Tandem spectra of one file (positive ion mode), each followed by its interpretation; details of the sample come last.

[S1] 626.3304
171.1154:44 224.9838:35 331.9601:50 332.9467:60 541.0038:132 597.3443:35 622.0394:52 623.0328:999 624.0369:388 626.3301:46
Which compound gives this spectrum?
Best ion formula, uncertain: C31H44N7O7+. Much of the strong signal is not assigned to this ion. tR 4.4 min.

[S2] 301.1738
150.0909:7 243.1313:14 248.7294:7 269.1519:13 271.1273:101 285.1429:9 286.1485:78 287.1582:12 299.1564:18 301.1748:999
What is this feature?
Candidate ion formulas, none certain: C14H25N2O5+, score 0.14. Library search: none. tR 2.7 min.

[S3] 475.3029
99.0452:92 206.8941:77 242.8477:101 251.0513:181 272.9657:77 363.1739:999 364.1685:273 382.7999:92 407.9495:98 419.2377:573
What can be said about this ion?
Neutral losses: C4H8 to 419.2377. Fragments with one fitting formula: 99.0452 C5H7O2+. No confident formula. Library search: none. tR 5.5 min.

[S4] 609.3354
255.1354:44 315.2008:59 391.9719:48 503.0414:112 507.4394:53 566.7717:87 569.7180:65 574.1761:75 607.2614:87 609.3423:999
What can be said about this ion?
The ion is C34H50NaO8+. This ion alone may not settle the call. tR 4.9 min.

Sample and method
Organism or sample type: Homo sapiens
MS platform: maXis
Study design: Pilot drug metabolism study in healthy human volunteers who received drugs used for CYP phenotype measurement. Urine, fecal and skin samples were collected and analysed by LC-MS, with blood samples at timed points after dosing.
Sample: run type: standard
Title: DrugMetabolism
Keywords: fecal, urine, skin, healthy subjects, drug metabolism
